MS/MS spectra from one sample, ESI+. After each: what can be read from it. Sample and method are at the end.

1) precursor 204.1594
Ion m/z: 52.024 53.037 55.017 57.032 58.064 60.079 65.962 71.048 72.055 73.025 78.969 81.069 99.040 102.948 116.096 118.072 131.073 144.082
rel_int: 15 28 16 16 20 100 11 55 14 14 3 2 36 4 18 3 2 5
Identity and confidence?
Ion formula C10H22NO3+; adduct and structure open. This scan alone may not settle the call. Some main peaks are unassigned, so the spectrum may be mixed. It comes off at 0.5 min.

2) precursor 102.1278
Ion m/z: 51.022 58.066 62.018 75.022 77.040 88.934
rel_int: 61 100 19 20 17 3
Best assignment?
C6H16N+; most likely C6H15N as [M+H]+. No structure assigned. It comes off at 0.5 min.

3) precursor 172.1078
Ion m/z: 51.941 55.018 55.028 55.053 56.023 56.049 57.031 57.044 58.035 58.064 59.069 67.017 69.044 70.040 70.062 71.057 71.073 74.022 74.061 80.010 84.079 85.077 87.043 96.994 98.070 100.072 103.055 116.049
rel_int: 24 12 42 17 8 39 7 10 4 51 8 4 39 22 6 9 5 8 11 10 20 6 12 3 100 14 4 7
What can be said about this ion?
C7H14N3O2+; most likely C7H13N3O2 as [M+H]+. No structure assigned. Confidence 0.81. It comes off at 0.5 min.
Chance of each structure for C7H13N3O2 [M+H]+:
methyl 3-(5-amino-3,4-dihydropyrazol-2-yl)propanoate, COC(=O)CCN1CCC(N)=N1 (0.18)
1-[(3-methyl-1,2-dihydrotriazol-5-yl)methoxy]propan-2-one, CC(=O)COCC1=CN(C)NN1 (0.05)
CCOC(=O)CN1CCN=C1N (in silico) (0.04)
something else (0.73)
Peaks:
98.070 = C4H8N3+ (C3H6O2 lost)
87.043 = C4H7O2+ (C3H7N3 lost)
85.077 = C4H9N2+ (C3H5NO2 lost)
74.061 = C3H8NO+ (C4H6N2O lost)
69.044 = C3H5N2+
58.064 = C3H8N+
57.044 = C2H5N2+
56.049 = C3H6N+
55.053 = C4H7+
55.028 = C2H3N2+
55.018 = C3H3O+

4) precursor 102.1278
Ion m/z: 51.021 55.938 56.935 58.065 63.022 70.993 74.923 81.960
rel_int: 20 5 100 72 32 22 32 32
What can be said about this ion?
C6H16N+; most likely C6H15N as [M+H]+. No structure assigned. Some main peaks are unassigned, so the spectrum may be mixed. It comes off at 0.5 min.

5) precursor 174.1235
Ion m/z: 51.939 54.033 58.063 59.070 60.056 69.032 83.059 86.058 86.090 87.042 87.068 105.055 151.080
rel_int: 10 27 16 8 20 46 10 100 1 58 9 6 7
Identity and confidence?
C7H16N3O2+; most likely C7H15N3O2 as [M+H]+. No structure assigned. This scan alone may not settle the call. Confidence 0.85. It comes off at 0.5 min.
Peaks:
83.059 = C4H7N2+ (C3H9NO2 lost)
54.033 = C3H4N+

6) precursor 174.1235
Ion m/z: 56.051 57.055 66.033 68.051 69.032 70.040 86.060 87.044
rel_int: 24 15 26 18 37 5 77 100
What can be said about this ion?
C7H16N3O2+; most likely C7H15N3O2 as [M+H]+. No structure assigned. This scan alone may not settle the call. Confidence 0.83. It comes off at 0.5 min.
Peaks:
87.044 = C4H7O2+ (C3H9N3 lost)
86.060 = C4H8NO+ (C3H8N2O lost)
66.033 = C4H4N+
56.051 = C3H6N+

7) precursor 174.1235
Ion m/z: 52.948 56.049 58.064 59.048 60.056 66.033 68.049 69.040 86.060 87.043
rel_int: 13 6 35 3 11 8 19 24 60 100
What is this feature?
Ion formula probably C7H16N3O2+. Confidence 0.52. It comes off at 0.6 min.
Peaks:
87.043 = C4H7O2+ (C3H9N3 lost)
86.060 = C4H8NO+ (C3H8N2O lost)
68.049 = C4H6N+
66.033 = C4H4N+
58.064 = C3H8N+
56.049 = C3H6N+

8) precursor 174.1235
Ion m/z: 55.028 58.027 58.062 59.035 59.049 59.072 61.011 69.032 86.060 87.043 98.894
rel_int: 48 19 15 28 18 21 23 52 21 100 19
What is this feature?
Ion formula C7H16N3O2+; adduct and structure open. This scan alone may not settle the call. Confidence 0.92. It comes off at 0.6 min.
Peaks:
86.060 = C4H8NO+ (C3H8N2O lost)
59.049 = C3H7O+
58.027 = C2H4NO+
55.028 = C2H3N2+

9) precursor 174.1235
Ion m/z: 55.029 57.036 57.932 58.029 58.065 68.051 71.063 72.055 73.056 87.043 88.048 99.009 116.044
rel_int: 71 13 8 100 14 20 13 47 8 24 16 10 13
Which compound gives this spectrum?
C7H16N3O2+; most likely C7H15N3O2 as [M+H]+. No structure assigned. Confidence 0.90. It comes off at 0.6 min.
Chance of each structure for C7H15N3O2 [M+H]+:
butyl 2-(diaminomethylideneamino)acetate, CCCCOC(=O)CN=C(N)N (0.30)
tert-butyl 2-(diaminomethylideneamino)acetate, CC(C)(C)OC(=O)CN=C(N)N (0.29)
something else (0.41)
Peaks:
116.044 = C3H6N3O2+ (C4H10 lost)
58.065 = C3H8N+
58.029 = C2H4NO+
55.029 = C2H3N2+

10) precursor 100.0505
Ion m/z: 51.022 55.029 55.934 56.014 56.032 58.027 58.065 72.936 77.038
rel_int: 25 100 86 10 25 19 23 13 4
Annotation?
C3H6N3O+; most likely C3H5N3O as [M+H]+. No structure assigned. Some main peaks are unassigned, so the spectrum may be mixed. It comes off at 0.6 min.

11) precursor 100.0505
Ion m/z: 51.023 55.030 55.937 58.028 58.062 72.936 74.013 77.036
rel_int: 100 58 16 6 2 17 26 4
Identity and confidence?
C3H6N3O+; most likely C3H5N3O as [M+H]+. No structure assigned. Some main peaks are unassigned, so the spectrum may be mixed. It comes off at 0.6 min.

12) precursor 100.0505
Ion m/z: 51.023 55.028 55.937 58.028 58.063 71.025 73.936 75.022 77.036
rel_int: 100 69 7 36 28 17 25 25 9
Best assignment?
C3H6N3O+; most likely C3H5N3O as [M+H]+. No structure assigned. Some main peaks are unassigned, so the spectrum may be mixed. It comes off at 0.6 min.

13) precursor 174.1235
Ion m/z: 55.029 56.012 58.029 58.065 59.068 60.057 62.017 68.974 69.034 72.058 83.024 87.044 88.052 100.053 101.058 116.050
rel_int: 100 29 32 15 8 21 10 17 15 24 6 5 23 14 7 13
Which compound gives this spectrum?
C7H16N3O2+; most likely C7H15N3O2 as [M+H]+. No structure assigned. Confidence 0.90. It comes off at 0.6 min.
Chance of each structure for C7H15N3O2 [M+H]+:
butyl 2-(diaminomethylideneamino)acetate, CCCCOC(=O)CN=C(N)N (0.30)
tert-butyl 2-(diaminomethylideneamino)acetate, CC(C)(C)OC(=O)CN=C(N)N (0.29)
something else (0.41)
Peaks:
87.044 = C4H7O2+ (C3H9N3 lost)
83.024 = C3H3N2O+ (C4H13NO lost)
69.034 = C4H5O+
58.065 = C3H8N+
58.029 = C2H4NO+
56.012 = C2H2NO+
55.029 = C2H3N2+

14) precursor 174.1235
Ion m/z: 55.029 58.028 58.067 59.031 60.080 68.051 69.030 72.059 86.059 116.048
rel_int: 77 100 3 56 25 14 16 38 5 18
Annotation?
Ion formula C7H16N3O2+; adduct and structure open. This scan alone may not settle the call. Confidence 0.95. It comes off at 0.6 min.
Chance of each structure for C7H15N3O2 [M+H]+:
butyl 2-(diaminomethylideneamino)acetate, CCCCOC(=O)CN=C(N)N (0.10)
something else (0.90)
Peaks:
86.059 = C4H8NO+ (C3H8N2O lost)
60.080 = C3H10N+
58.028 = C2H4NO+
55.029 = C2H3N2+

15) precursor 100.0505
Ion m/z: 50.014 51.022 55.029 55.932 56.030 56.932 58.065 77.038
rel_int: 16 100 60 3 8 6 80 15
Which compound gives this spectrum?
Ion formula C3H6N3O+; adduct and structure open. This scan alone may not settle the call. Some main peaks are unassigned, so the spectrum may be mixed. It comes off at 0.6 min.

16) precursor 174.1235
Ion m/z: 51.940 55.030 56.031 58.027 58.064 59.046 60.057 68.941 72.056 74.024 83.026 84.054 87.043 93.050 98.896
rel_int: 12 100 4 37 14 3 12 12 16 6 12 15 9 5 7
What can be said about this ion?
Ion formula C7H16N3O2+; adduct and structure open. This scan alone may not settle the call. Confidence 0.95. It comes off at 0.6 min.
Chance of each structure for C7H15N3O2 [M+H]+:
butyl 2-(diaminomethylideneamino)acetate, CCCCOC(=O)CN=C(N)N (0.10)
something else (0.90)
Peaks:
87.043 = C4H7O2+ (C3H9N3 lost)
74.024 = C2H4NO2+
55.030 = C2H3N2+

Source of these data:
Species named by the depositors: Marine sponges, algae and tunicates
Study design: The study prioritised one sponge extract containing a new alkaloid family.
Material: marine sponge n-BuOH extract
Extract: n-BuOH partition of EtOH extract
Method: UPLC-QTOF MS/MS, Agilent 6545
Title: Marine Specimens Lab
Repository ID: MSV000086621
